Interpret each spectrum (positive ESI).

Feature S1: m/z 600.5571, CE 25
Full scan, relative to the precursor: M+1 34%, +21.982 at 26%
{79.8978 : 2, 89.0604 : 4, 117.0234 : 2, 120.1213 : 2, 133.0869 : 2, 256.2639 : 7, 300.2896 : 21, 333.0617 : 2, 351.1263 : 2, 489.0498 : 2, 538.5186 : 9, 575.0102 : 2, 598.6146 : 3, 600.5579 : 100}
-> Best ion formula, uncertain: C36H74NO5+. A better scan would help confirm this. Observed at 6.4 min.

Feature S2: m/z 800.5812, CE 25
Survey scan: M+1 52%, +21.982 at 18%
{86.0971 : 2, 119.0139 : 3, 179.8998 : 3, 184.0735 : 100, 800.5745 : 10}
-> Probably PC 36:3;O, C44H82NO9P, as [M+H]+. Confidence 0.81. Observed at 6.4 min.
Fragment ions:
800.5745: C44H83NO9P+ (precursor)
184.0735: C5H15NO4P+

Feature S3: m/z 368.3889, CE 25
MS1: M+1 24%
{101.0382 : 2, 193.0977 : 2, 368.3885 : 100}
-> Best ion formula, uncertain: C24H50NO+. A better scan would help confirm this. Observed at 6.4 min.

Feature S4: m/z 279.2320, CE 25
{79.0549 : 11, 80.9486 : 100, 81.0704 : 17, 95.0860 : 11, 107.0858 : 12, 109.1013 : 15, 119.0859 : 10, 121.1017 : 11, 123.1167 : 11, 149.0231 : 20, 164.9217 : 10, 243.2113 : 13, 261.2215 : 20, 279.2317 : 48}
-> Composition C18H31O2+; not identified further. Confidence 1.00. The spectrum may be mixed. Observed at 6.4 min.
Fragment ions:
279.2317: C18H31O2+ (precursor)
261.2215: C18H29O+ (loss of H2O)
243.2113: C18H27+ (loss of 2 H2O)
123.1167: C9H15+
121.1017: C9H13+
119.0859: C9H11+
109.1013: C8H13+
107.0858: C8H11+
95.0860: C7H11+
81.0704: C6H9+
79.0549: C6H7+

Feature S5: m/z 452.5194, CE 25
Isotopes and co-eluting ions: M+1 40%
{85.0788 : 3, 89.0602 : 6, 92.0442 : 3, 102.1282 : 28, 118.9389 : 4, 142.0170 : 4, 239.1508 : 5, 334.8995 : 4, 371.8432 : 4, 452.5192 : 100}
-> By mass alone: 102.1282 C6H16N+, 89.0602 C4H9O2+. Observed at 6.4 min.

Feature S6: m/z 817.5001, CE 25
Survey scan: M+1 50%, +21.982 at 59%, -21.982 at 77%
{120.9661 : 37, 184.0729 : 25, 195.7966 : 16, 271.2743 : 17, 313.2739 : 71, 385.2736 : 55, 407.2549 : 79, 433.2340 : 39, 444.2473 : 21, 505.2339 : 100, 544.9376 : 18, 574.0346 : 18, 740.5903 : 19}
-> Best ion formula, uncertain: C44H75NaO10P+. Observed at 6.4 min.
Fragment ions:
505.2339: C25H39NaO7P+
444.2473: C33H32O+•
433.2340: C19H39NaO7P+
407.2549: C18H41NaO6P+
184.0729: C9H12O4+•

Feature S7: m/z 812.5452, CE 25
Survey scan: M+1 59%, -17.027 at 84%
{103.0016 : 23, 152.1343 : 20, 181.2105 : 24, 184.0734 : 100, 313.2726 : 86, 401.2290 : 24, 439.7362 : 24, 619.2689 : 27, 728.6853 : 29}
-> Best ion formula, uncertain: C44H79NO10P+. A better scan would help confirm this. Observed at 6.4 min.

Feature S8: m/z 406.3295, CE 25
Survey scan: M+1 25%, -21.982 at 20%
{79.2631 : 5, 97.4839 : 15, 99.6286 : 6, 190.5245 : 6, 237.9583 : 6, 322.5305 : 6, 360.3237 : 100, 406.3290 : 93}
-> Best ion formula, uncertain: C23H45NNaO3+. A better scan would help confirm this. Observed at 6.4 min.

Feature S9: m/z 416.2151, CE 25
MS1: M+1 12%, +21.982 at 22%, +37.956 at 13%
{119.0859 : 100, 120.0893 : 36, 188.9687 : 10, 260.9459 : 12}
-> Best ion formula, uncertain: C24H31O6+. The selected precursor is its M+1 isotope peak. Confidence 0.90. Observed at 6.5 min.

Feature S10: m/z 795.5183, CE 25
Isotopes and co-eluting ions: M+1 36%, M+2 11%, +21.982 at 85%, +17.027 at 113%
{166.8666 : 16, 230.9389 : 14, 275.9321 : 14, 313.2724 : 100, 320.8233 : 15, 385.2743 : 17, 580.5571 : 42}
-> Best ion formula, uncertain: C44H76O10P+. Observed at 6.5 min.

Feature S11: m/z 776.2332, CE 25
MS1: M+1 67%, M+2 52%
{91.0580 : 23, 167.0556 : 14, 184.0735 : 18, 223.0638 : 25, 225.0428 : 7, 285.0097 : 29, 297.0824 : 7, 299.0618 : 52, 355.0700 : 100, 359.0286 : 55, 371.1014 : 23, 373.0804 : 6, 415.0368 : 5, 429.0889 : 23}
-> Reads as siloxane background ion. Confidence 0.95. Observed at 6.5 min.

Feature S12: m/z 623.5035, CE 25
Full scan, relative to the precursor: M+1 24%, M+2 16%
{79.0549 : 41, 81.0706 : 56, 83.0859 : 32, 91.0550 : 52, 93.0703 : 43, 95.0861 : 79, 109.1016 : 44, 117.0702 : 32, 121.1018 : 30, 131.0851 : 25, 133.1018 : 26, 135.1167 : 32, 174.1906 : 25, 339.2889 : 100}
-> By mass alone: 133.1018 C10H13+, 121.1018 C9H13+, 117.0702 C9H9+, 109.1016 C8H13+, 95.0861 C7H11+, 93.0703 C7H9+, 91.0550 C7H7+, 83.0859 C6H11+, 81.0706 C6H9+, 79.0549 C6H7+. Observed at 6.5 min.

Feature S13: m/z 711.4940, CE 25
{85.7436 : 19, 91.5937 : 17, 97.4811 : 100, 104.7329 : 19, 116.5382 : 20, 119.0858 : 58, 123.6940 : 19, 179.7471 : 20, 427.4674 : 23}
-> Best ion formula, uncertain: C42H67N2O7+. This ion alone may not settle the call. Some main peaks are unassigned, so the spectrum may be mixed. Observed at 6.5 min.

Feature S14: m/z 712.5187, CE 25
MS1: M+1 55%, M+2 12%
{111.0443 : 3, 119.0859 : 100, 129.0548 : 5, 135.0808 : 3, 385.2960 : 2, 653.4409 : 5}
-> By mass alone: 119.0859 C9H11+. Formula candidates: C40H74NO7S+ (91% of fragment height). Observed at 6.5 min.

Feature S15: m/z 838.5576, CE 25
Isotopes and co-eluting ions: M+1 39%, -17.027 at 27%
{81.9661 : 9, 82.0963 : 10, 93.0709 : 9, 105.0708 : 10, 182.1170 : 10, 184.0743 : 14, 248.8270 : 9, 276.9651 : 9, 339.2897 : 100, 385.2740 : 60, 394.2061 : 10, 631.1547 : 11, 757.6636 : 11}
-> Composition C46H81NO10P+; not identified further. Observed at 6.5 min.

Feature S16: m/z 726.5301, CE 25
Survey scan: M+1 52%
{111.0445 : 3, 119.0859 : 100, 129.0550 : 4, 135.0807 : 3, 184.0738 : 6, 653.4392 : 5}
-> Formula candidates: C44H72NO7+ (67% of fragment height). If right, neutral C44H71NO7, [M+H]+. If C44H72NO7+: fragment formulas: 129.0550 C6H9O3+, 119.0859 C9H11+. Observed at 6.5 min.

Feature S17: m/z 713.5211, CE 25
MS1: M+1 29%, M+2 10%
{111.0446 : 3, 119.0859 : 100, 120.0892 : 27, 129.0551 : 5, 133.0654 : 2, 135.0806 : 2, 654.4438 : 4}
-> By mass alone: 129.0551 C6H9O3+, 119.0859 C9H11+. Formula candidates: C40H73O10+ (66% of fragment height); C41H69N4O6+ (66% of fragment height). Observed at 6.5 min.

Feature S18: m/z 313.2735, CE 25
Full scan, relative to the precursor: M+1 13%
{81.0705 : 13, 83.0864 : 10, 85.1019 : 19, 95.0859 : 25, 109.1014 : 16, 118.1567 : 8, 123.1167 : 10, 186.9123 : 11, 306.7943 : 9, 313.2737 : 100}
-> Probably MG 16:0, C19H38O4, as [M+H-H2O]+. Confidence 0.79. Observed at 6.5 min.
Fragment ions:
313.2737: C19H37O3+ (precursor)
123.1167: C9H15+
109.1014: C8H13+
95.0859: C7H11+
85.1019: C6H13+
83.0864: C6H11+
81.0705: C6H9+

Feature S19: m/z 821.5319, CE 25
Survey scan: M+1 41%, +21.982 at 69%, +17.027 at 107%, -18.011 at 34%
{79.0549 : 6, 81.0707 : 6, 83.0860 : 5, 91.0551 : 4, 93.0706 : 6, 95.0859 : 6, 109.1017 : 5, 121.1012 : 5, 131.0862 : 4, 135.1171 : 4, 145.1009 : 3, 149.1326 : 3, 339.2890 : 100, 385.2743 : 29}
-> Best ion formula, uncertain: C46H78O10P+. Observed at 6.5 min.

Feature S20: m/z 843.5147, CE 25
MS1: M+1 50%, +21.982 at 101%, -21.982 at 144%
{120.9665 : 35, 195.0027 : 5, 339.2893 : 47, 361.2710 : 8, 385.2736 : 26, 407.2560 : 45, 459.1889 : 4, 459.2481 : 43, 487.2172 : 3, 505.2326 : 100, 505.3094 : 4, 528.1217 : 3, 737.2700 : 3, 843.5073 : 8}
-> Best ion formula, uncertain: C46H77NaO10P+. Likely class: Glycerophospholipids. Confidence 0.87. Observed at 6.6 min.
Fragment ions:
407.2560: C18H41NaO6P+
339.2893: C19H40NaO3+

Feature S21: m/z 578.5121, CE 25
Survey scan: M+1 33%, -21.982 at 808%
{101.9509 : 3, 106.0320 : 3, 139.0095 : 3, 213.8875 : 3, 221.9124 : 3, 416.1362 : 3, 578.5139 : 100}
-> Composition C34H69NNaO4+; not identified further. This ion alone may not settle the call. Observed at 6.6 min.

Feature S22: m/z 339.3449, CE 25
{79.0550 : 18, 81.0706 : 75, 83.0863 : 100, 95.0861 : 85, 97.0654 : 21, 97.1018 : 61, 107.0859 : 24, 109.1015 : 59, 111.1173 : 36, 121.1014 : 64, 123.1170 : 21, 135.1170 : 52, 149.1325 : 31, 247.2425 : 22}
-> Composition C22H44NO+; not identified further. Likely class: Fatty Acyls. The selected precursor is its M+1 isotope peak. Confidence 0.98. The spectrum may be mixed. Observed at 6.6 min.

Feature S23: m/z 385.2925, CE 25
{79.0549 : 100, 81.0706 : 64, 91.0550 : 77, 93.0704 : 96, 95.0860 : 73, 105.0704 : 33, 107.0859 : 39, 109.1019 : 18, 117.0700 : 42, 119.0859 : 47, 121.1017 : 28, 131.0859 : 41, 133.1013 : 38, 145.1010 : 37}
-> Best ion formula, uncertain: C22H41O5+. Confidence 0.69. The spectrum may be mixed. Observed at 6.6 min.
Fragment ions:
145.1010: C11H13+
133.1013: C10H13+
131.0859: C10H11+
121.1017: C9H13+
119.0859: C9H11+
117.0700: C9H9+
109.1019: C8H13+
107.0859: C8H11+
105.0704: C8H9+
95.0860: C7H11+
93.0704: C7H9+
91.0550: C7H7+
81.0706: C6H9+
79.0549: C6H7+

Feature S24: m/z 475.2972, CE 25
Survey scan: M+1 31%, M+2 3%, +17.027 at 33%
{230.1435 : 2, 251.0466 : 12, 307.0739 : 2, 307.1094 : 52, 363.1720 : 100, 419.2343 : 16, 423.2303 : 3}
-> Composition C28H44O4P+; not identified further. Observed at 6.6 min.

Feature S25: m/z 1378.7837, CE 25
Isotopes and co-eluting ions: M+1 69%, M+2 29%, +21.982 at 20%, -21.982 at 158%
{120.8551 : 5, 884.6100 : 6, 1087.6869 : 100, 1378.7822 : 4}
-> Likely formula C65H117N3O26 ([M+Na]+, ion C65H117N3NaO26+). Confidence 0.83. Observed at 6.6 min.
Fragment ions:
1378.7822: C65H117N3NaO26+ (precursor)
1087.6869: C50H103O24+
Chance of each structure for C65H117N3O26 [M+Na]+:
GM2 d18:1/16:0, CCCCCCCCCCCCCC=CC(O)C(COC1OC(CO)C(OC2OC(CO)C(OC3OC(CO)C(O)C(O)C3NC(C)=O)C(OC3(C(=O)O)CC(O)C(NC(C)=O)C(C(O)C(O)CO)O3)C2O)C(O)C1O)NC(=O)CCCCCCCCCCCCCCC: 45%
GM2 d20:0/14:1, CCCCC=CCCCCCCCC(=O)NC(COC1OC(CO)C(OC2OC(CO)C(OC3OC(CO)C(O)C(O)C3NC(C)=O)C(OC3(C(=O)O)CC(O)C(NC(C)=O)C(C(O)C(O)CO)O3)C2O)C(O)C1O)C(O)CCCCCCCCCCCCCCCCC: 15%
CCCCCCCCCCCCCC=CC(O)C(COC1OC(CO)C(OC2OC(CO)C(OC3OC(COC4(C(=O)O)CC(O)C(NC(C)=O)C(C(O)C(O)CO)O4)C(O)C(O)C3NC(C)=O)C(O)C2O)C(O)C1O)NC(=O)CCCCCCCCCCCCCCC: 6%
none of these: 34%

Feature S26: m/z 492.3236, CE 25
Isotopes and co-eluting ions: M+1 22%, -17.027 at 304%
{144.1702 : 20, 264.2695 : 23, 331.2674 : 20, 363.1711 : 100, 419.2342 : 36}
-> Best ion formula, uncertain: C28H47NO4P+. Observed at 6.6 min.

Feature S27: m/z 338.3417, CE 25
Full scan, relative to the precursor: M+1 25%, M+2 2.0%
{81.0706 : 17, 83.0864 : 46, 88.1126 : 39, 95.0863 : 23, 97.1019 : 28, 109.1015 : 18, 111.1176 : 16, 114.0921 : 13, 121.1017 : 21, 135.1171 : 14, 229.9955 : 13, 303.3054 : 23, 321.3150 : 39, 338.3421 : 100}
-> Likely formula C22H43NO ([M+H]+, ion C22H44NO+). Likely class: Fatty Acyls. Confidence 0.90. Observed at 6.7 min.
Fragment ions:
338.3421: C22H44NO+ (precursor)
303.3054: C22H39+ (loss of H2O + NH3)
135.1171: C10H15+
121.1017: C9H13+
114.0921: C6H12NO+
111.1176: C8H15+
109.1015: C8H13+
97.1019: C7H13+
95.0863: C7H11+
88.1126: C5H14N+
83.0864: C6H11+
81.0706: C6H9+

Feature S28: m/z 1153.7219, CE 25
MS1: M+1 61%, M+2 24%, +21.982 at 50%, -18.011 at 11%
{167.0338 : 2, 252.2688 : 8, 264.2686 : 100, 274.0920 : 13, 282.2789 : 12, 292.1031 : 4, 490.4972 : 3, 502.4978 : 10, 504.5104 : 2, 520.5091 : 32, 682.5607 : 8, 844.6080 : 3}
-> Composition C57H105N2O21+; not identified further. Observed at 6.7 min.

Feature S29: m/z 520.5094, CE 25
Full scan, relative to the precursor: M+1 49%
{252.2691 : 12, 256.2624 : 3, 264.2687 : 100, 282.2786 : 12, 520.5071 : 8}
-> Composition C34H66NO2+; not identified further. Observed at 6.7 min.

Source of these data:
Mass spectrometer: Thermo Q Exactive Orbitrap
Run type: pooled QC
Method: positive ion mode
This injection: chromatography: Reversed phase; ACQUITY UPLC CSH C18 (150 x 2.1mm,1.7um); material: Renal cancer cells (RCC4)
Project: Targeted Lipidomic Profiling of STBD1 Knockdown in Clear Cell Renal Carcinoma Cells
